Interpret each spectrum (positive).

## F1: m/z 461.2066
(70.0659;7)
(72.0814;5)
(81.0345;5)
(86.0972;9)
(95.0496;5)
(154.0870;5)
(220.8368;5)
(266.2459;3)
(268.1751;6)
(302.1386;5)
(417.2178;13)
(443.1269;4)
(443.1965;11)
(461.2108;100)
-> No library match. Candidate ion formulas, none certain: C19H33N4O7S+, score 0.28. Neutral losses: CO2 to 417.2178. Fragments with one fitting formula: 154.0870 C8H12NO2+, 95.0496 C6H7O+, 86.0972 C5H12N+, 81.0345 C5H5O+, 72.0814 C4H10N+, 70.0659 C4H8N+. Commonly read as 86.0972 (leucine or isoleucine immonium), 70.0659 (proline immonium), though other structures fit. RT 634 s.

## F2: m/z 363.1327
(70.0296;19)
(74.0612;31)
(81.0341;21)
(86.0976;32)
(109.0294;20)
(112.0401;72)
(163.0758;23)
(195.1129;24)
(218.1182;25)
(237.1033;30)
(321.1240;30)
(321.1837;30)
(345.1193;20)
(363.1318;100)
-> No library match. Formula: undetermined. Neutral losses: C2H2O to 321.1240. Fragments with one fitting formula: 112.0401 C5H6NO2+, 109.0294 C6H5O2+, 81.0341 C5H5O+, 70.0296 C3H4NO+. RT 639 s.

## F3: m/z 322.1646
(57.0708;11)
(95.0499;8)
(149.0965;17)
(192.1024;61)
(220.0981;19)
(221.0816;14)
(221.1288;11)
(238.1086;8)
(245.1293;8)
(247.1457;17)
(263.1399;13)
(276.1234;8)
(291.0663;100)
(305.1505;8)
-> Ion C17H24NO5+, likely [M+H]+ of C17H23NO5; structure open. RT 634 s.

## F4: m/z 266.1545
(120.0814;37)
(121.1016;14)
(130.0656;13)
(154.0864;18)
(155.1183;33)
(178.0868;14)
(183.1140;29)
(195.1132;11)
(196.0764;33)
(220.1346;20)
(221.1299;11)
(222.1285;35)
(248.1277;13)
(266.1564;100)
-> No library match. Candidate ion formulas, none certain: C18H20NO+, score 0.53. The first would be C18H19NO as [M+H]+. Under C18H20NO+: assigned ions: 222.1285 C16H16N+, 196.0764 C13H10NO+, 130.0656 C9H8N+, 121.1016 C9H13+, 120.0814 C8H10N+. RT 631 s.

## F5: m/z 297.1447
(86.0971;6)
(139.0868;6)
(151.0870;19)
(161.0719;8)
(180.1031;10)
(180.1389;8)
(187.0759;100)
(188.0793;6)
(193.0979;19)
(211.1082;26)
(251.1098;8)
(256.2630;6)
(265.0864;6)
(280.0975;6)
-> Best ion formula, uncertain: C14H21N2O5+. Confidence 0.54. RT 639 s.
Peaks: 211.1082 C10H15N2O3+ (loss of C4H6O2) | 193.0979 C10H13N2O2+ (loss of C4H8O3) | 187.0759 C12H11O2+ (loss of C2H10N2O3) | 180.1389 C11H18NO+ (loss of C3H3NO4) | 180.1031 C10H14NO2+ (loss of C4H7NO3) | 161.0719 C9H9N2O+ (loss of C5H12O4) | 151.0870 C8H11N2O+ (loss of C6H10O4) | 139.0868 C7H11N2O+ (loss of C7H10O4) | 86.0971 C5H12N+

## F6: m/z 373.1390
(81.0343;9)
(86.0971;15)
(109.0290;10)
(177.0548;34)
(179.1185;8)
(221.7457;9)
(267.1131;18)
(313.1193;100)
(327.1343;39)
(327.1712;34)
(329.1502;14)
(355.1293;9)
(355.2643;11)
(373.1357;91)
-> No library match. Formula: undetermined. Neutral losses: CO2 to 329.1502, CH2O2 to 327.1343, C2H4O2 to 313.1193. Fragments with one fitting formula: 109.0290 C6H5O2+, 86.0971 C5H12N+, 81.0343 C5H5O+. Commonly read as 86.0971 (leucine or isoleucine immonium), though other structures fit. RT 636 s.

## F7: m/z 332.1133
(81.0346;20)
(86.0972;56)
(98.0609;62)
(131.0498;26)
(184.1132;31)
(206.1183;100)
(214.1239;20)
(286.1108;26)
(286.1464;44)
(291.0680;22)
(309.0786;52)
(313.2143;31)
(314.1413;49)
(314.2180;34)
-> Best ion formula, uncertain: C17H18NO6+. RT 643 s.

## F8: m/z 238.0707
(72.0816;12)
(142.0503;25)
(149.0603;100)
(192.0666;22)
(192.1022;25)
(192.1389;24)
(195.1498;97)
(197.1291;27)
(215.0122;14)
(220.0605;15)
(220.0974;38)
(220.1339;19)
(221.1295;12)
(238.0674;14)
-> Ion C11H12NO5+, likely [M+H]+ of C11H11NO5; structure open. RT 643 s.

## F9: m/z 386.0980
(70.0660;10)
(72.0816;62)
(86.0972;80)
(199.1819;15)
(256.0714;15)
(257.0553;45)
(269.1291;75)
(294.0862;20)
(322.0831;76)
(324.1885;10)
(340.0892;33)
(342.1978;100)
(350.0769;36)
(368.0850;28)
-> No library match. Formula: undetermined. Neutral losses: CH2O2 + H2O to 322.0831. Fragments with one fitting formula: 86.0972 C5H12N+, 72.0816 C4H10N+, 70.0660 C4H8N+. Commonly read as 86.0972 (leucine or isoleucine immonium), though other structures fit. RT 632 s.

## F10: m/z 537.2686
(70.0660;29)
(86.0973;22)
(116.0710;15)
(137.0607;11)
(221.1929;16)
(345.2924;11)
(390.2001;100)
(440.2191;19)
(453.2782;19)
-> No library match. Formula: undetermined. Fragments with one fitting formula: 137.0607 C8H9O2+, 116.0710 C5H10NO2+, 86.0973 C5H12N+, 70.0660 C4H8N+. Commonly read as 86.0973 (leucine or isoleucine immonium), 70.0660 (proline immonium), though other structures fit. RT 630 s.

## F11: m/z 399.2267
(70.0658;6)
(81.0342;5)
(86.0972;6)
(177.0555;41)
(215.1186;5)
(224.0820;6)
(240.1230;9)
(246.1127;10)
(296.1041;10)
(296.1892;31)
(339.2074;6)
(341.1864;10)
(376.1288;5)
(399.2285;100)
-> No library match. Candidate ion formulas, none certain: C23H31N2O4+, score 0.08. Neutral losses: C2H4O2 to 339.2074. Fragments with one fitting formula: 86.0972 C5H12N+, 81.0342 C5H5O+, 70.0658 C4H8N+. Commonly read as 86.0972 (leucine or isoleucine immonium), though other structures fit. RT 636 s.

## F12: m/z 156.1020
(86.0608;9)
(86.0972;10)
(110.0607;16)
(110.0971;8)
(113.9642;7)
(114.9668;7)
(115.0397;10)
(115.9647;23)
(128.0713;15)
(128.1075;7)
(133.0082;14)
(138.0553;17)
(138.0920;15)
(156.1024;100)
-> Ion C8H14NO2+, likely [M+H]+ of C8H13NO2; structure open. Confidence 0.78. RT 631 s.
Peaks: 156.1024 C8H14NO2+ (precursor) | 138.0920 C8H12NO+ (loss of H2O) | 128.1075 C7H14NO+ (loss of CO) | 128.0713 C6H10NO2+ (loss of C2H4) | 110.0971 C7H12N+ (loss of CH2O2) | 110.0607 C6H8NO+ (loss of C2H6O) | 86.0972 C5H12N+ (loss of C3H2O2) | 86.0608 C4H8NO+ (loss of C4H6O)

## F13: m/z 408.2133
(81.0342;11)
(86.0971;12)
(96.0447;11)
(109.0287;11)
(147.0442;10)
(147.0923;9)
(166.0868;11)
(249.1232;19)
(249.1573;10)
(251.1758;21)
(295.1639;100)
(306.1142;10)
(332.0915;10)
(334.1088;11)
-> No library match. Formula: undetermined. Fragments with one fitting formula: 147.0923 C9H11N2+, 109.0287 C6H5O2+, 96.0447 C5H6NO+, 86.0971 C5H12N+, 81.0342 C5H5O+. RT 635 s.

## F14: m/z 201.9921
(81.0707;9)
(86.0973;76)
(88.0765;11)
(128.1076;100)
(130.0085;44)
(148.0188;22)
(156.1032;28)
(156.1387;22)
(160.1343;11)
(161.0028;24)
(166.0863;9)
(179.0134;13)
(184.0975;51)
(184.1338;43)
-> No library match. Formula: undetermined. RT 645 s.

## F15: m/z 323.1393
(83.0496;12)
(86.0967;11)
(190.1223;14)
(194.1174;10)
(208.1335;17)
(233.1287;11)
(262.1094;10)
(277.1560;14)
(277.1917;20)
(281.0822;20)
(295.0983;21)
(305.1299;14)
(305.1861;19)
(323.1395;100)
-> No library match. Formula: undetermined. Neutral losses: H2O to 305.1299. Fragments with one fitting formula: 86.0967 C5H12N+, 83.0496 C5H7O+. Commonly read as 86.0967 (leucine or isoleucine immonium), though other structures fit. RT 641 s.

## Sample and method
Source given for the study: cereal vinegar sediment (food)
Mass spectrometer: Q Exactive HF-X
This injection: extract: 80% methanol; material: cereal vinegar sediment; method: positive mode, HSS T3, Q Exactive HF-X
Data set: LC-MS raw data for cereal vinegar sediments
